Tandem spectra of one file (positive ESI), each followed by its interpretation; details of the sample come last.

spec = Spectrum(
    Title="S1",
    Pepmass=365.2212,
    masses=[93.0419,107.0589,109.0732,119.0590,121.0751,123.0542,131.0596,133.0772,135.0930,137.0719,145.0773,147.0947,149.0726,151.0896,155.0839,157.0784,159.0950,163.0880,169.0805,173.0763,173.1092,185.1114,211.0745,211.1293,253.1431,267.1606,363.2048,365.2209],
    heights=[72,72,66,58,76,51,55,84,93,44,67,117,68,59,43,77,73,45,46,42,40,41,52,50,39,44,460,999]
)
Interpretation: Fragments with one fitting formula: 131.0596 C8H7N2+. No confident formula. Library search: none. Retention 4.5 min.

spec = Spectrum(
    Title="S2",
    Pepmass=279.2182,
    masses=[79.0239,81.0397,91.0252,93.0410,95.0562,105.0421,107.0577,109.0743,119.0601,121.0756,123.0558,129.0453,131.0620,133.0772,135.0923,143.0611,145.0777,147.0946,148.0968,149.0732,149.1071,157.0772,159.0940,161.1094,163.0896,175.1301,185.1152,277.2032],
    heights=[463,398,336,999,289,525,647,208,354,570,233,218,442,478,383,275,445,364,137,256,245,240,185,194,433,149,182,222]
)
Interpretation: Fragments with one fitting formula: 149.1071 C9H13N2+, 121.0756 C7H9N2+, 119.0601 C7H7N2+. No confident formula. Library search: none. Retention 4.5 min.

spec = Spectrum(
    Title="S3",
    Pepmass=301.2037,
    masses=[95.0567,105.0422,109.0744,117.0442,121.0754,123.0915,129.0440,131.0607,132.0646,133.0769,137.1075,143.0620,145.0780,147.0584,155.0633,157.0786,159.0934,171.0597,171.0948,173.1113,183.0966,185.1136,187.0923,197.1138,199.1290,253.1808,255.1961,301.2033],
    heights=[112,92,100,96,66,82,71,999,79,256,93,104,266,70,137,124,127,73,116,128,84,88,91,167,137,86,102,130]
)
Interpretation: Fragments with one fitting formula: 137.1075 C8H13N2+, 131.0607 C8H7N2+, 123.0915 C7H11N2+, 117.0442 C7H5N2+. No confident formula. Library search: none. Retention 4.8 min.

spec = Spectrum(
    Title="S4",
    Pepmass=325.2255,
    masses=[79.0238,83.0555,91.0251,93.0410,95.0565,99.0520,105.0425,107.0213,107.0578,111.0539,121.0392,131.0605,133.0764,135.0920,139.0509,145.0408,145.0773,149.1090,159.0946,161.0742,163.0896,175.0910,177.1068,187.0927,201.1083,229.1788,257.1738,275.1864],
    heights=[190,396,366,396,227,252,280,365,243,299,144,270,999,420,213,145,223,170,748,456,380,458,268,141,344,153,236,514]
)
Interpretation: Fragments with one fitting formula: 135.0920 C8H11N2+, 133.0764 C8H9N2+, 131.0605 C8H7N2+. No confident formula. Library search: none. Retention 4.9 min.

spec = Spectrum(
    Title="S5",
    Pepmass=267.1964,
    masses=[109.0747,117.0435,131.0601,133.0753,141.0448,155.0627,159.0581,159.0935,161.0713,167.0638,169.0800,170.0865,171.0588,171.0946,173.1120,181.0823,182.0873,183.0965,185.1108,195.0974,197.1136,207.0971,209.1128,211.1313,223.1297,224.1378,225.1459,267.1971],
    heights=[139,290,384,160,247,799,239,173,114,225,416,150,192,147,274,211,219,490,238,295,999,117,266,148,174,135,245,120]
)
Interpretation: No confident formula. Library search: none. Retention 4.8 min.

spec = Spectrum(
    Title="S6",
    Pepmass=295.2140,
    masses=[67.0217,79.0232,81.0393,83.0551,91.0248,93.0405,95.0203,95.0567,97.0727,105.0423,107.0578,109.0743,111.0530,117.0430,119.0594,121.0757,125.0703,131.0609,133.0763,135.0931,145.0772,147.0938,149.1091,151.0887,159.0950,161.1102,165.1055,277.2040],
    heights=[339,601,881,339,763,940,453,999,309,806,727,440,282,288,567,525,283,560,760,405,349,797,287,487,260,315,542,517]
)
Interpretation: Precursor loses H2O to 277.2040. Fragments with one fitting formula: 133.0763 C8H9N2+, 121.0757 C7H9N2+. No confident formula. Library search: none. Retention 4.6 min.

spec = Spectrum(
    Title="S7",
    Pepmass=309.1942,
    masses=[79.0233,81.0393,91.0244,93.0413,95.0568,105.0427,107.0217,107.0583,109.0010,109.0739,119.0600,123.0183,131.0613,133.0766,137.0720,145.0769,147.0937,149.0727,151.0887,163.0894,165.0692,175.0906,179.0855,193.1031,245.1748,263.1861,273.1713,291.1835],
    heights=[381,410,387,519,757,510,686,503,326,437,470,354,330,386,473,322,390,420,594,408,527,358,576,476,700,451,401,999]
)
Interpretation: Precursor loses H2O to 291.1835, 2 H2O to 273.1713. Fragments with one fitting formula: 119.0600 C7H7N2+. No confident formula. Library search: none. Retention 4.5 min.

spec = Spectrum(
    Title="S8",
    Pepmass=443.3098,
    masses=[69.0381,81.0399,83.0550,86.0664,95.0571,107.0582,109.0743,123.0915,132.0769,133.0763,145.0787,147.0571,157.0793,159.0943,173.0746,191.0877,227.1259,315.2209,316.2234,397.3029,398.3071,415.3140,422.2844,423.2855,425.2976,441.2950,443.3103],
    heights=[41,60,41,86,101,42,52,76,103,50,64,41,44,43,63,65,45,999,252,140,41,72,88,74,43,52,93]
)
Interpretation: Precursor loses CH2O2 to 397.3029. Fragments with one fitting formula: 133.0763 C8H9N2+, 123.0915 C7H11N2+. No confident formula. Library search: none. Retention 4.6 min.

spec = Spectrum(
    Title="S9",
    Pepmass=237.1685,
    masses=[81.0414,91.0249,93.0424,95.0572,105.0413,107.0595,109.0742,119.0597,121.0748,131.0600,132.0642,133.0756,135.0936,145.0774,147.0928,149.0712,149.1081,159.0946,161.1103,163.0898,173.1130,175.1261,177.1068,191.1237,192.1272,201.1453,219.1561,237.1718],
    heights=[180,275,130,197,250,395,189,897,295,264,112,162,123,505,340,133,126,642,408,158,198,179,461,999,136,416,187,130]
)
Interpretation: Fragments with one fitting formula: 119.0597 C7H7N2+. No confident formula. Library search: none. Retention 4.6 min.

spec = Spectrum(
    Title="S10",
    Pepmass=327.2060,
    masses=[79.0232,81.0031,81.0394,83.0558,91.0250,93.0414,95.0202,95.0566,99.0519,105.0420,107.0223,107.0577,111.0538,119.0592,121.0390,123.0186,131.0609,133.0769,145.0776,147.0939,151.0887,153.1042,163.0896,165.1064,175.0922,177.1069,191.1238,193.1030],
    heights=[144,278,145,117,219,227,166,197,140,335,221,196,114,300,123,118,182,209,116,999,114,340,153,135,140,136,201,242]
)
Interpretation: Fragments with one fitting formula: 123.0186 C5H3N2O2+. No confident formula. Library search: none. Retention 4.5 min.

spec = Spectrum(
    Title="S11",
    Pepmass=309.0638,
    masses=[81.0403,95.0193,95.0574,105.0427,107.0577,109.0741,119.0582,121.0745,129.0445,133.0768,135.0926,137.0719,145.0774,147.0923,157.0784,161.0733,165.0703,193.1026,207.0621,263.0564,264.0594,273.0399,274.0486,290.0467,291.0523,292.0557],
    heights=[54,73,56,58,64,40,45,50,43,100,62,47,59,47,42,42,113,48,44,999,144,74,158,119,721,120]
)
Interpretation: Ion formula probably C14H14ClN2O4+. Retention 4.5 min.

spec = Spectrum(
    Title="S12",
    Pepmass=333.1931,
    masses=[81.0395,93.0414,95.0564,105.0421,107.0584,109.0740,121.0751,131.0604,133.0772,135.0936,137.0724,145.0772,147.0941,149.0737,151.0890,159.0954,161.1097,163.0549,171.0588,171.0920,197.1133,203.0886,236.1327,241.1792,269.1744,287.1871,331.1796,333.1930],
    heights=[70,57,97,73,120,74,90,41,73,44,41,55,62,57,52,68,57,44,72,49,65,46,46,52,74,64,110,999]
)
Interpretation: Ion formula probably C17H25N4O3+. A better scan would help confirm this. Retention 4.8 min.

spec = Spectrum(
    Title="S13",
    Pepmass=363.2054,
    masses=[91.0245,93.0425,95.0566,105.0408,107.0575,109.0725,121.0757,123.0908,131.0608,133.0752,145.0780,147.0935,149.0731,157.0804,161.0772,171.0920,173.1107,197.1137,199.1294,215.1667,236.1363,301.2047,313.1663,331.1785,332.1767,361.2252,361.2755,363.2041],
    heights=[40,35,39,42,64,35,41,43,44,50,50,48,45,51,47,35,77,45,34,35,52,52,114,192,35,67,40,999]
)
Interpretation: Precursor loses CH4O to 331.1785. Fragments with one fitting formula: 171.0920 C11H11N2+, 133.0752 C8H9N2+, 131.0608 C8H7N2+, 123.0908 C7H11N2+, 121.0757 C7H9N2+. No confident formula. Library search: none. Retention 4.7 min.

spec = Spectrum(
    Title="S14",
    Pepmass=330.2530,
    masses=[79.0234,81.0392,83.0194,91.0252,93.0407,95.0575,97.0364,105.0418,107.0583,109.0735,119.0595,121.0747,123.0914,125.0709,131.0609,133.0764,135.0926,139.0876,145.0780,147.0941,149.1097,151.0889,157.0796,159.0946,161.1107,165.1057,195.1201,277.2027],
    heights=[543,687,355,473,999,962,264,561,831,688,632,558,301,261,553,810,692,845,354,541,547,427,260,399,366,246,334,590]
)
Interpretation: Fragments with one fitting formula: 133.0764 C8H9N2+, 125.0709 C6H9N2O+, 123.0914 C7H11N2+. No confident formula. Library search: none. Retention 4.6 min.

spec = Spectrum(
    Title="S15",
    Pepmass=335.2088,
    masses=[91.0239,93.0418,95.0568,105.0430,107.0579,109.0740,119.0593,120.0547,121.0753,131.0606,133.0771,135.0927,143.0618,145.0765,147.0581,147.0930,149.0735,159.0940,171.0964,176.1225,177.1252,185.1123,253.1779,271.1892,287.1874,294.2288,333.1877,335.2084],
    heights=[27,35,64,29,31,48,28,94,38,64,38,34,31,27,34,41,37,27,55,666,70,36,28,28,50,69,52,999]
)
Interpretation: Fragments with one fitting formula: 131.0606 C8H7N2+, 121.0753 C7H9N2+. No confident formula. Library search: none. Retention 4.6 min.

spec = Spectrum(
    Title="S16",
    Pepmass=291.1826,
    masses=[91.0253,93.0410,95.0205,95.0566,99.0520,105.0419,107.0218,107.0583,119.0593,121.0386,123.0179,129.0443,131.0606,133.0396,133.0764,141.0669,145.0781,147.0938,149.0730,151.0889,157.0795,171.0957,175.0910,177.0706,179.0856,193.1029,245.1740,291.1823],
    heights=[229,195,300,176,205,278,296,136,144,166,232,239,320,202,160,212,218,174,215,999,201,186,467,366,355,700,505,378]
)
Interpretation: Fragments with one fitting formula: 133.0764 C8H9N2+, 131.0606 C8H7N2+, 129.0443 C8H5N2+. No confident formula. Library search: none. Retention 4.6 min.

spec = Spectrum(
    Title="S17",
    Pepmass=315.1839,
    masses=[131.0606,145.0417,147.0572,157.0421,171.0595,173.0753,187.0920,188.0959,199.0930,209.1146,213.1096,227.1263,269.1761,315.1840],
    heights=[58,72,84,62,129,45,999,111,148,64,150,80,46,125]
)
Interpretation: Ion formula probably C17H23N4O2+. Another ion of the same compound would help confirm this. Some main peaks are unassigned, so the spectrum may be mixed. Retention 4.9 min.

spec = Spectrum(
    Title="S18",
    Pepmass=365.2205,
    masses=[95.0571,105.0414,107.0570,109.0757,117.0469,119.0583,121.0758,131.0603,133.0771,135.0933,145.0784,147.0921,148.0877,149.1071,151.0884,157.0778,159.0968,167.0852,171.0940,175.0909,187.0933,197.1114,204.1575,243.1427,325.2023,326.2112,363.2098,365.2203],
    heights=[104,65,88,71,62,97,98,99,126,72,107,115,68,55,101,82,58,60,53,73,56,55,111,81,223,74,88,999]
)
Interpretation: Fragments with one fitting formula: 149.1071 C9H13N2+, 147.0921 C9H11N2+, 131.0603 C8H7N2+, 121.0758 C7H9N2+, 109.0757 C6H9N2+. No confident formula. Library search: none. Retention 4.9 min.

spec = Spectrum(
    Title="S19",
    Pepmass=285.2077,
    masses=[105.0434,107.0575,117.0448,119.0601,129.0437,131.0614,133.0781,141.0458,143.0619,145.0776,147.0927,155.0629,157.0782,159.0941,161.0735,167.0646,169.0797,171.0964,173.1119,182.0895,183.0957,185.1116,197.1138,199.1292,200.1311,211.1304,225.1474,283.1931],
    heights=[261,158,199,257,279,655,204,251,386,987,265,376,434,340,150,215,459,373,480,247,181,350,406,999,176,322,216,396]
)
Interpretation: Fragments with one fitting formula: 119.0601 C7H7N2+, 117.0448 C7H5N2+. No confident formula. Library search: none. Retention 4.5 min.

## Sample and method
Organism: Tricholoma portentosum
Mass spectrometer: impact HD
Sample: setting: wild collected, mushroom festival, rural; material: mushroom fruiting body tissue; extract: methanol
Dataset: Mount Pisgah Mushrooms 2019 Samples
MassIVE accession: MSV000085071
